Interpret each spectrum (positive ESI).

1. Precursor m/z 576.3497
- INTENSE [over 40%]: 576.3482 [C28H46N7O6+ (precursor)],223.1503
- MODERATE [10 to 40%]: 211.1413,326.1965,549.2056,461.2892,457.4534,502.2173,551.2083,287.0870,411.1887,460.9676,240.1292 [C6H18N5O5+],517.5048,183.1515,178.1311,554.2508,162.0853,509.7335,244.0991,327.2147,502.7169
-> C28H46N7O6+; most likely C28H45N7O6 as [M+H]+. No structure assigned. Class: Polypeptides. This scan alone may not settle the call. Confidence 0.86. tR 3.7 min.
Possible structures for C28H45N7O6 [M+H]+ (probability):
  CC(C)CC(NC(=O)C1CCCN1C(=O)C(CC(C)C)NC(=O)C(N)Cc1cnc[nH]1)C(=O)N1CCCC1C(=O)O, p=30%
  CCC(C)C(NC(=O)C1CCCN1C(=O)C(NC(=O)C(N)Cc1cnc[nH]1)C(C)CC)C(=O)N1CCCC1C(=O)O (in silico), p=3%
  CCC(C)C(NC(=O)C(N)Cc1cnc[nH]1)C(=O)N1CCCC1C(=O)NC(CC(C)C)C(=O)N1CCCC1C(=O)O (in silico), p=3%
  something else, p=64%

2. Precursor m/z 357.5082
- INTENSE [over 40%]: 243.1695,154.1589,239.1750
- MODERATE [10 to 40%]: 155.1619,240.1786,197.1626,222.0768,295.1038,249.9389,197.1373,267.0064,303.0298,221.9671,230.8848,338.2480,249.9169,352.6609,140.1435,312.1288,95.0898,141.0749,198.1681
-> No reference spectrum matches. Formula: undetermined. By mass alone: 154.1589 C10H20N+, 140.1435 C9H18N+. tR 4.5 min.

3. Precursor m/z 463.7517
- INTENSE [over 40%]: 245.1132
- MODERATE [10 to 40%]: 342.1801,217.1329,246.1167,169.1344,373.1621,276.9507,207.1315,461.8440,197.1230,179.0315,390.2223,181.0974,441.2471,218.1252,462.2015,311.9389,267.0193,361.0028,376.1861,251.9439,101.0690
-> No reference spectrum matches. Formula: undetermined. By mass alone: 101.0690 C4H9N2O+. tR 4.5 min.

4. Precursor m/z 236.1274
- INTENSE [over 40%]: 120.0813 [C8H10N+],166.0856 [C9H12NO2+ loss of C4H6O]
- MODERATE [10 to 40%]: 167.0903
- FAINT [up to 10%]: 197.0827,103.0537 [C8H7+],203.0871,146.9716,118.0677,156.9902,175.1517,170.0247,156.0839,191.1353,101.0230 [C4H5O3+],177.0034,212.0149,198.0422,135.0607,131.0490 [C9H7O+],140.0509 [C10H6N+ loss of C3H12O3],204.0753,193.9936
-> [M+H]+ of C13H17NO3; a weak lead is Phe-C4:0, CCCC(=O)NC(Cc1ccccc1)C(=O)O or something close to it. Class: Carboxylic acids and derivatives. Confidence 0.60. tR 4.9 min.
Possible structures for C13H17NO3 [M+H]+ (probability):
  Phe-C4:0, CCCC(=O)NC(Cc1ccccc1)C(=O)O, p=43%
  2-(2-methylpropanoylamino)-3-phenylpropanoic acid, CC(C)C(=O)NC(Cc1ccccc1)C(=O)O, p=9%
  something else, p=48%

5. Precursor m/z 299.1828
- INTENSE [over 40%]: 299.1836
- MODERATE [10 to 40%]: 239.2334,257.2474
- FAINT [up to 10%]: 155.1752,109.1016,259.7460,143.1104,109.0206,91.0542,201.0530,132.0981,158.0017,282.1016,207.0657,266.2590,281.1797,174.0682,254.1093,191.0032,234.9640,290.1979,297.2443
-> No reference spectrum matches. Formula: undetermined. By mass alone: 109.1016 C8H13+. tR 7.2 min.

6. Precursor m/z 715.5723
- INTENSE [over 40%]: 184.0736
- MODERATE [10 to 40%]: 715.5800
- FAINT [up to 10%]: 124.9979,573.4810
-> C40H80N2O6P+; most likely C40H79N2O6P as [M+H]+. No structure assigned. Confidence 0.75. tR 12.1 min.

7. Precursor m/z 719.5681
- INTENSE [over 40%]: 184.0734
- MODERATE [10 to 40%]: 719.5645 [C39H80N2O7P+ (precursor)],186.0735 [C8H12NO4+],717.5672
- FAINT [up to 10%]: 717.6017,97.0658 [C6H9O+],174.9488,166.0594,705.5818,196.0669,663.4514,655.1628,249.1716,576.5419 [C34H75NO3P+],543.5071,246.1119,421.3422 [C23H50O4P+],570.8218,716.7080,150.1223,173.0770,516.9571
-> Best ion formula, uncertain: C39H80N2O7P+. This ion alone may not settle the call. Confidence 0.60. tR 12.8 min.

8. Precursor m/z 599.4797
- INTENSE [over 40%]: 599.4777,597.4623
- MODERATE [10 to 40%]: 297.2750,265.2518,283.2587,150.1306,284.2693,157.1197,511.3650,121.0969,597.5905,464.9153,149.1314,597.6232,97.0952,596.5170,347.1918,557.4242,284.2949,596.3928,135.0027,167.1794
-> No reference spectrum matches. Formula: undetermined. Neutral losses: C3H6 to 557.4242. By mass alone: 167.1794 C12H23+. tR 13.2 min.

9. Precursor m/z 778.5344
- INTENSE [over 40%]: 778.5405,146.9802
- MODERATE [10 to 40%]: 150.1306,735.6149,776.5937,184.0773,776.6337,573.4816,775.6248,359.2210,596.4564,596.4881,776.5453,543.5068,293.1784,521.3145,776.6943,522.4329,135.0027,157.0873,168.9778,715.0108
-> Best ion formula, uncertain: C42H78NNaO8P+. This ion alone may not settle the call. tR 13.2 min.

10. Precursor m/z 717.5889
- INTENSE [over 40%]: 184.0741,717.5903 [C40H82N2O6P+ (precursor)]
- MODERATE [10 to 40%]: 578.5292 [C33H73NO4P+],577.5483,575.4994,576.4835,150.1298,715.6267,226.9553,715.5278,116.0586,308.2878,663.4494
- FAINT [up to 10%]: 139.0352,123.1180 [C9H15+],124.9998,265.2564,685.4391,658.6074,336.9303,216.1468,454.3049
-> Probably SM 35:1;O2, C40H81N2O6P, as [M+H]+. Confidence 0.75. tR 13.4 min.

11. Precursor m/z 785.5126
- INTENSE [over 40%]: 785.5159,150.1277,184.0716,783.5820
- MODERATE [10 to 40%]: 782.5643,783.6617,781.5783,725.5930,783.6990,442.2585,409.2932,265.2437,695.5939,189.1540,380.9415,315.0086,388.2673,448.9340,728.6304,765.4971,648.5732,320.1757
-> Tentatively the lipid PS 35:5 (C41H70NO10P, [M+NH4]+). tR 13.9 min.

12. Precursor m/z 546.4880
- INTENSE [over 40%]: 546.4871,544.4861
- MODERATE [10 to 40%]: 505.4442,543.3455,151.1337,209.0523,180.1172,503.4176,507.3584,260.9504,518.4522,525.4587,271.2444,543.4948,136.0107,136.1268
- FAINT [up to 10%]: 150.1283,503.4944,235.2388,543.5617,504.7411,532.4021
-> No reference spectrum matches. Formula: undetermined. Neutral losses: C2H4 to 518.4522. By mass alone: 150.1283 C10H16N+. tR 13.9 min.

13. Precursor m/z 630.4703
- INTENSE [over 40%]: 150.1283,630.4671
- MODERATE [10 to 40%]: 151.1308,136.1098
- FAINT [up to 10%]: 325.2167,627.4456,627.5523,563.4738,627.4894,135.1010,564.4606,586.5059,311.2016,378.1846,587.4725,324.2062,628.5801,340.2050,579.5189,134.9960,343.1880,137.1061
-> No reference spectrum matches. Formula: undetermined. By mass alone: 150.1283 C10H16N+, 135.1010 C6H15O3+. tR 14.1 min.

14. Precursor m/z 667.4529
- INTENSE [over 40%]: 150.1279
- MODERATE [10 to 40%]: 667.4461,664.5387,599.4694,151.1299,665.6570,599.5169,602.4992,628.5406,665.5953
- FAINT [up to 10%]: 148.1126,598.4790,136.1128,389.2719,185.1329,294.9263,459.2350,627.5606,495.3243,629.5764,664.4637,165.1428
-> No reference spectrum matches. Formula: undetermined. By mass alone: 150.1279 C10H16N+, 136.1128 C9H14N+. tR 14.2 min.

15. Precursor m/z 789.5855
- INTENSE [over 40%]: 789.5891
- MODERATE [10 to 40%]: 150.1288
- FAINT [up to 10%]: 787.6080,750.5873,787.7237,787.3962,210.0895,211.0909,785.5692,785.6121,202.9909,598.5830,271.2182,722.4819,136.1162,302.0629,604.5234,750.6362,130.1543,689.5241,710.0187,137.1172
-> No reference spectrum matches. Formula: undetermined. By mass alone: 150.1288 C10H16N+. tR 14.3 min.

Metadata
Source: Streptococcus gordonii
MS platform: maXis
Material: biofilm extract
Dataset: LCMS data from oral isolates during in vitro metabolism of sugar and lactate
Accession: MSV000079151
